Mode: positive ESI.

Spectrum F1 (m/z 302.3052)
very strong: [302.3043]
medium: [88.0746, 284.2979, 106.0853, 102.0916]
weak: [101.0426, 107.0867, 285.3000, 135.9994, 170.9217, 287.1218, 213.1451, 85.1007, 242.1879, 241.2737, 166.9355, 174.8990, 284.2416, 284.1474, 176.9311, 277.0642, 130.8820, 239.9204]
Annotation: Ion formula C18H40NO2+; adduct and structure open. RT 306 s.

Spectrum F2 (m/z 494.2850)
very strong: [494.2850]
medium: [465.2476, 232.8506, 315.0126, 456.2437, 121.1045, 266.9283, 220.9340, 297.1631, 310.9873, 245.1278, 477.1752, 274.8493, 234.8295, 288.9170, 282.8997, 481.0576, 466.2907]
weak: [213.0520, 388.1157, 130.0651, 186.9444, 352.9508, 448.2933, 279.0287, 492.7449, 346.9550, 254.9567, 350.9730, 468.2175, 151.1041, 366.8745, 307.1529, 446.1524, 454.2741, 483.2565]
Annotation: Neutral losses: CO to 466.2907. By mass alone: 130.0651 C9H8N+. RT 306 s.

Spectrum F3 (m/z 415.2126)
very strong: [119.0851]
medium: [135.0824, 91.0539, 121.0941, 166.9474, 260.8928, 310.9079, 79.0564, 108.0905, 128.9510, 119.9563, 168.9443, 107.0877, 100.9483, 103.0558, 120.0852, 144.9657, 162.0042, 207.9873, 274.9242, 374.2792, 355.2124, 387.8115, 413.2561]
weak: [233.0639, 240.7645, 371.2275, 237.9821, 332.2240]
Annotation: Likely formula C24H30O6 ([M+H]+, ion C24H31O6+). Estimated probability 0.76. RT 330 s.
Peaks: 119.0851: C9H11+; 91.0539: C7H7+

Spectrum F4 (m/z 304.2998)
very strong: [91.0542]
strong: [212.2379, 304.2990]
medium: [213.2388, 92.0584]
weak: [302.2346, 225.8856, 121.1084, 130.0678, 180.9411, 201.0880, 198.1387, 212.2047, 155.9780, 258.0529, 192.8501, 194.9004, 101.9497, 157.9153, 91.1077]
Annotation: [M]+ of C21H38N; probably Benzododecinium, CCCCCCCCCCCC[N+](C)(C)Cc1ccccc1 or a near isomer. Class: Benzene and substituted derivatives. This scan alone may not settle the call. Estimated probability 0.87. RT 337 s.
Peaks: 304.2990: C21H38N+ precursor; 212.2379: C14H30N+ (C7H8 lost); 91.0542: C7H7+
Structure candidates for C21H38N [M]+, most likely first: Benzododecinium, CCCCCCCCCCCC[N+](C)(C)Cc1ccccc1 (0.87); other (0.13)

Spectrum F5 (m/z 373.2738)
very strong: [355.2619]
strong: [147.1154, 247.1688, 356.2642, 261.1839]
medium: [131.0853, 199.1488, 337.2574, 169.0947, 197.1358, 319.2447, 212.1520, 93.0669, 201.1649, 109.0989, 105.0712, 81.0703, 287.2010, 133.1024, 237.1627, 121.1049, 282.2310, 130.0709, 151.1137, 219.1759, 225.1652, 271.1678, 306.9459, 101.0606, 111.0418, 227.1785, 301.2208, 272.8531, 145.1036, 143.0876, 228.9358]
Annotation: Ion formula C24H37O3+; adduct and structure open. RT 338 s.

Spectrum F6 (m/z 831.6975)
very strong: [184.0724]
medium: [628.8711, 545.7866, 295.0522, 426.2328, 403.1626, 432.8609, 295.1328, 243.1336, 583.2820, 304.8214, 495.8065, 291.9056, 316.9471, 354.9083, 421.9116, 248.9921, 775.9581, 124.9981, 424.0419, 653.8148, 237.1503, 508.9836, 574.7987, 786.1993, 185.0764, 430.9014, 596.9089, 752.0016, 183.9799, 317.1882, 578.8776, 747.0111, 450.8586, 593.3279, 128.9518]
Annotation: Tentatively the lipid SM 42:1;O3 (C47H95N2O7P, [M+H]+). This scan alone may not settle the call. Estimated probability 0.69. RT 342 s.
Peaks: 243.1336: C11H19N2O4+; 184.0724: C5H15NO4P+; 124.9981: C4HN2O3+

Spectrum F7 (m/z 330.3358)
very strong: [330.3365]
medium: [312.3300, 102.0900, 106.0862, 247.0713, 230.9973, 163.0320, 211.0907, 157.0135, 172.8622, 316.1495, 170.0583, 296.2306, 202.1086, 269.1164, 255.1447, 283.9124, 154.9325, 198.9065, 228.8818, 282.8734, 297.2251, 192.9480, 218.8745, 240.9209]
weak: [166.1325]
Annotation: Ion formula probably C20H44NO2+. RT 346 s.

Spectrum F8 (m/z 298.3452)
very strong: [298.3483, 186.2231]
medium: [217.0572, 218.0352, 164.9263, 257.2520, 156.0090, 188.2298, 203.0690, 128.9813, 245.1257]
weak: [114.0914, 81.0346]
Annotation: Ion formula C20H44N+; adduct and structure open. This scan alone may not settle the call. RT 348 s.

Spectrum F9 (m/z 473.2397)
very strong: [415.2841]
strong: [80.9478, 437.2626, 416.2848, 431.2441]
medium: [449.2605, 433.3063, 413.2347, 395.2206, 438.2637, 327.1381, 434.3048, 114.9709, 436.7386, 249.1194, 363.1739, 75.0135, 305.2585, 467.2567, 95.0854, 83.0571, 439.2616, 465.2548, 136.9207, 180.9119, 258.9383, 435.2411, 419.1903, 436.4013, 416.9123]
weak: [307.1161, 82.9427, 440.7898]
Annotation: Neutral losses: HCl to 437.2626. By mass alone: 95.0854 C7H11+. RT 359 s.

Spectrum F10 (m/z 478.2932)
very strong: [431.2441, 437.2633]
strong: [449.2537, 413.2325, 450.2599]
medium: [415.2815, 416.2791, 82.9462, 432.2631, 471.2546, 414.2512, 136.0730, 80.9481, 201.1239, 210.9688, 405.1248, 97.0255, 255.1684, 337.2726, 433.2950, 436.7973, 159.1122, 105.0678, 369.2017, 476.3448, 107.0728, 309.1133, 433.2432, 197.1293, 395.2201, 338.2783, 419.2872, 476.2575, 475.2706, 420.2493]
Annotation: Ion formula C23H45NO7P+; adduct and structure open. This scan alone may not settle the call. Estimated probability 0.97. RT 359 s.
Peaks: 450.2599: C21H41NO7P+ (C2H4 lost); 431.2441: C21H38NO6P+•; 420.2493: C20H39NO6P+ (C3H6O lost); 414.2512: C22H39O5P+•; 413.2325: C21H36NO5P+•; 395.2201: C18H36O7P+ (C5H9N lost); 369.2017: C16H34O7P+; 337.2726: C21H37O3+; 197.1293: C8H22O3P+

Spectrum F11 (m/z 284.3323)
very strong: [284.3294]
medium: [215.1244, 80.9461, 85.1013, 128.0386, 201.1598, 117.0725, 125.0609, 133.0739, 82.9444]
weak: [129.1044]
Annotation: Ion formula probably C19H42N+. This scan alone may not settle the call. RT 369 s.

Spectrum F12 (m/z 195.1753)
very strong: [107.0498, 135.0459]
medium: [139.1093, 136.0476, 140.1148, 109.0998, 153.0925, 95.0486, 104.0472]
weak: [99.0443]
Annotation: Likely formula C13H22O ([M+H]+, ion C13H23O+). Much of the strong signal is not assigned to this ion. RT 371 s.

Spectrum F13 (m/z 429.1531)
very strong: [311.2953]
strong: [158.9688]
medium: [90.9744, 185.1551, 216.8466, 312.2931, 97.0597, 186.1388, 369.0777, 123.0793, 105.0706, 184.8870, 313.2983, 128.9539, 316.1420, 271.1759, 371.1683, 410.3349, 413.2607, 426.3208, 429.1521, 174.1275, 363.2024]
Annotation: By mass alone: 174.1275 C12H16N+, 105.0706 C8H9+. RT 380 s.

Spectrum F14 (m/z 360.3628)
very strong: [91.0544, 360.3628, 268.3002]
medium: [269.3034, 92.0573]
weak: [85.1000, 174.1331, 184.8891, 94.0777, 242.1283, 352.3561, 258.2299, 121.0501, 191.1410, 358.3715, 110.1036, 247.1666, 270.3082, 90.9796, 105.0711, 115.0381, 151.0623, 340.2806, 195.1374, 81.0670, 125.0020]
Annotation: [M]+ of C25H46N; a weak lead is Cetalkonium, CCCCCCCCCCCCCCCC[N+](C)(C)Cc1ccccc1 or something close to it. Class: Benzene and substituted derivatives. This scan alone may not settle the call. Estimated probability 0.54. RT 384 s.
Peaks: 360.3628: C25H46N+ precursor; 268.3002: C18H38N+ (C7H8 lost); 91.0544: C7H7+
Structure candidates for C25H46N [M]+, most likely first: Cetalkonium, CCCCCCCCCCCCCCCC[N+](C)(C)Cc1ccccc1 (0.54); other (0.46)

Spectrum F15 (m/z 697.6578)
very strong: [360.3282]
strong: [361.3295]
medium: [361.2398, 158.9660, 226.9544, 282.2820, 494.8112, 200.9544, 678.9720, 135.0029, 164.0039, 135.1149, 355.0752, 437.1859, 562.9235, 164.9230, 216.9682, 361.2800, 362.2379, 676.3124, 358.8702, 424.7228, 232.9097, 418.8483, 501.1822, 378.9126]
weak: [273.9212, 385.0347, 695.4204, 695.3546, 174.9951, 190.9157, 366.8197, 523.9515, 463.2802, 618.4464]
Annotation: Ion formula C44H86N2NaO2+; adduct and structure open. This scan alone may not settle the call. Estimated probability 0.95. RT 384 s.
Peaks: 360.3282: C24H42NO+

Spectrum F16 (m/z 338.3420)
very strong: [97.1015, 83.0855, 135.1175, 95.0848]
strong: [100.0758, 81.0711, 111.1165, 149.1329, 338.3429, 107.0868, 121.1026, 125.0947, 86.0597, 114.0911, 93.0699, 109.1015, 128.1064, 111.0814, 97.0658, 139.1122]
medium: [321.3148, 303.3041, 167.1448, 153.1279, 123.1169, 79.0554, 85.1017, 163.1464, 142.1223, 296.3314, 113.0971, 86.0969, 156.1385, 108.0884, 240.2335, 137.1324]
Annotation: Likely formula C22H43NO ([M+H]+, ion C22H44NO+). Class: Fatty Acyls. Estimated probability 0.97. RT 384 s.
Peaks: 338.3429: C22H44NO+ precursor; 321.3148: C22H41O+ (NH3 lost); 303.3041: C22H39+ (H2O + NH3 lost); 296.3314: C20H42N+ (C2H2O lost); 240.2335: C15H30NO+ (C7H14 lost); 156.1385: C9H18NO+; 153.1279: C10H17O+; 149.1329: C11H17+; 142.1223: C8H16NO+; 139.1122: C9H15O+; 137.1324: C10H17+; 135.1175: C10H15+; 128.1064: C7H14NO+; 123.1169: C9H15+; 114.0911: C6H12NO+; 111.1165: C8H15+; 111.0814: C7H11O+; 109.1015: C8H13+; 100.0758: C5H10NO+; 97.1015: C7H13+; 95.0848: C7H11+; 93.0699: C7H9+; 86.0969: C5H12N+; 86.0597: C4H8NO+; 85.1017: C6H13+; 83.0855: C6H11+

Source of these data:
Organism: Cutibacterium acnes
MS platform: maXis
Time: 72 h anaerobic incubation
Medium: fecal culture medium with bile salts
Extract: methanol
Method: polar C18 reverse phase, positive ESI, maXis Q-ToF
Material: bacterial culture
Strain: Propionibacterium acnes HL002PA2
Study: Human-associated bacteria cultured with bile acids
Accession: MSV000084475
